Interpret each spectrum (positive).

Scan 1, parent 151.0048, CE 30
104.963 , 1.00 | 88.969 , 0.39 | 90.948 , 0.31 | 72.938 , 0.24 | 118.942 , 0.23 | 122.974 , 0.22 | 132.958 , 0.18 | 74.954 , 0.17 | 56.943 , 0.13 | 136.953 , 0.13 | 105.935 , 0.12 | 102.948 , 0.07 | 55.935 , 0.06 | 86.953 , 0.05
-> Reads as inorganic or metal-containing ion. Confidence 0.80. Eluted at 1222 s.

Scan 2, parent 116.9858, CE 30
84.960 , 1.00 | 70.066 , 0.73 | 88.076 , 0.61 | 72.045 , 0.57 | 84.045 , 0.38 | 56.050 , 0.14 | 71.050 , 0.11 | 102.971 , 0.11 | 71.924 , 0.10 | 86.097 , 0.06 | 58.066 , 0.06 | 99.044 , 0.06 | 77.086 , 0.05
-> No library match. No confident formula. Mass differences fit CH4O to 84.960. Eluted at 1222 s.

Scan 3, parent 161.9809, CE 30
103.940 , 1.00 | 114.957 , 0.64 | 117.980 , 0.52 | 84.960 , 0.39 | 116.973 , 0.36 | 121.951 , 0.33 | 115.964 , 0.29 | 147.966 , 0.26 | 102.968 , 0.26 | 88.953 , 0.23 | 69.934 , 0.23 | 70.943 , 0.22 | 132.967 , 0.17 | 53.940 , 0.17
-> Reads as inorganic or metal-containing ion. Confidence 0.80. Eluted at 1222 s.

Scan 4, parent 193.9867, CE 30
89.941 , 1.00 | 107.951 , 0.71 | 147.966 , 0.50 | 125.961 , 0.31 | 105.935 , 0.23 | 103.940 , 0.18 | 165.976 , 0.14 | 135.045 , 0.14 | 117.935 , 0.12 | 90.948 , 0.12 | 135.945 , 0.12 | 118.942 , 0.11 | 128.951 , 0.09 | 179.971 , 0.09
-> Reads as inorganic or metal-containing ion. Confidence 0.80. Eluted at 1223 s.

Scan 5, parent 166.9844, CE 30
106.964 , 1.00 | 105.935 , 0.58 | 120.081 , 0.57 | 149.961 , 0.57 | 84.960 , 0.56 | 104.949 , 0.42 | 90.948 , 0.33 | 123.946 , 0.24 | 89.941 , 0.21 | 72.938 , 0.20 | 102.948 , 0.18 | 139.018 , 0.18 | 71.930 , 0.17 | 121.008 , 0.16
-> Reads as inorganic or metal-containing ion. Confidence 0.80. Eluted at 1223 s.

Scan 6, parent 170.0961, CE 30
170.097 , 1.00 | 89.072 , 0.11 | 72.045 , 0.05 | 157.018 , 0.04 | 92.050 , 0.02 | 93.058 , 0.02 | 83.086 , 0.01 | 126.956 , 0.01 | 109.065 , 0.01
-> Composition C12H12N+; not identified further. Eluted at 1223 s.

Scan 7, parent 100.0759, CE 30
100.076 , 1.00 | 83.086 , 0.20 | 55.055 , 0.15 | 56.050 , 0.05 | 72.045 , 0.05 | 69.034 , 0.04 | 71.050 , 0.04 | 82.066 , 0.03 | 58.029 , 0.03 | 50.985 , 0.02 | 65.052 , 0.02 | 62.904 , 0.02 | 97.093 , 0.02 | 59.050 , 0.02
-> Peaks explained: 72.045 C3H6NO+, 69.034 C4H5O+, 56.050 C3H6N+, 55.055 C4H7+. Ion formula probably C5H10NO+. Confidence 0.85. Eluted at 1223 s.

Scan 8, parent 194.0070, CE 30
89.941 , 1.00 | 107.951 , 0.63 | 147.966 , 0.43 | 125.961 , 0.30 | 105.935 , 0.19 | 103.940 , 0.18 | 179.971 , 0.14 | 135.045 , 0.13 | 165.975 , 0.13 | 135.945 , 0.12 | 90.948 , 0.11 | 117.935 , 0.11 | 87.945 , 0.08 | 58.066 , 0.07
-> Reads as inorganic or metal-containing ion. Confidence 0.80. Eluted at 1223 s.

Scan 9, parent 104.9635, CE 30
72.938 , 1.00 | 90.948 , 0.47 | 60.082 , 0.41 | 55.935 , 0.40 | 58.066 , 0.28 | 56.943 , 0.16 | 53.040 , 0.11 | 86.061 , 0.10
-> Likely iron adduct ion: FeCH5O2+. Confidence 0.97. Eluted at 1224 s.

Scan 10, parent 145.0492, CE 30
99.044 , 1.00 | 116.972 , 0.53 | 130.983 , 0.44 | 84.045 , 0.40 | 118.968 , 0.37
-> Composition C6H9O4+; not identified further. Possibly formed in the source. Eluted at 1224 s.

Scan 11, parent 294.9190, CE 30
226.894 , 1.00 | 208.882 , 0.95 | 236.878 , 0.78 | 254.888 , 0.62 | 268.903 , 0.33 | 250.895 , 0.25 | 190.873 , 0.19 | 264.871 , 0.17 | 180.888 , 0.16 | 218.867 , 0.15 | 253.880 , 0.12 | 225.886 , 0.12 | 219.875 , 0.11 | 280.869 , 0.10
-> Reads as inorganic or metal-containing ion. Confidence 0.80. Eluted at 1224 s.

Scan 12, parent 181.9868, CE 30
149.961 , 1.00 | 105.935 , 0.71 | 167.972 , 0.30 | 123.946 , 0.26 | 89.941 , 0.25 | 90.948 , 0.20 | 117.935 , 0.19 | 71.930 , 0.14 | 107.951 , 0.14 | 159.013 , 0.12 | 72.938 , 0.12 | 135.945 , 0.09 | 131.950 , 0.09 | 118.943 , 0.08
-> Reads as inorganic or metal-containing ion. Confidence 0.80. Eluted at 1224 s.

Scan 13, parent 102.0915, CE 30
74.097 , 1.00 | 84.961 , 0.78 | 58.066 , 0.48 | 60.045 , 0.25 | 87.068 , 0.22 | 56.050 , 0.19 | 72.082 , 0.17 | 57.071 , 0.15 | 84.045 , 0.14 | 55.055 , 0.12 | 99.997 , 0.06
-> Fragment formulas: 74.097 C4H12N+, 72.082 C4H10N+, 60.045 C2H6NO+, 58.066 C3H8N+, 57.071 C4H9+, 56.050 C3H6N+. Ion formula probably C5H12NO+. Confidence 0.84. Eluted at 1225 s.

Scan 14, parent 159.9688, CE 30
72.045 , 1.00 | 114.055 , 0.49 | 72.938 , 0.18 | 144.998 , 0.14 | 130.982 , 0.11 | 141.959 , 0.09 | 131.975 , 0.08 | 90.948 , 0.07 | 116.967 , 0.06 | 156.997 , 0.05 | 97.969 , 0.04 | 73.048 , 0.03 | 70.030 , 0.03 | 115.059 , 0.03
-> Reads as inorganic or metal-containing ion. This scan alone may not settle the call. Confidence 0.78. Eluted at 1225 s.

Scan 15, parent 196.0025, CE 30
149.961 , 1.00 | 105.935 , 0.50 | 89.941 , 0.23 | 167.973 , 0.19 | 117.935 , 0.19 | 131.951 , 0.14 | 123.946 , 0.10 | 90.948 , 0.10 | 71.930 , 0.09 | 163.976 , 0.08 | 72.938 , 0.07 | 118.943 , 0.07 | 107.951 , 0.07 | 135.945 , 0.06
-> Reads as inorganic or metal-containing ion. Confidence 0.80. Eluted at 1225 s.

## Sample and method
Organism or sample type: Homo sapiens
MS platform: Agilent 6545 QTOF
Preparation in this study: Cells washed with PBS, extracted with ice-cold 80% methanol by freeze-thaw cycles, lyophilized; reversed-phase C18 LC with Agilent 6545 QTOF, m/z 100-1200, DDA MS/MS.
Strain: MDA-MB-231
Material: breast cancer cells
Extract: 80% methanol
Genotype: control (empty vector)
This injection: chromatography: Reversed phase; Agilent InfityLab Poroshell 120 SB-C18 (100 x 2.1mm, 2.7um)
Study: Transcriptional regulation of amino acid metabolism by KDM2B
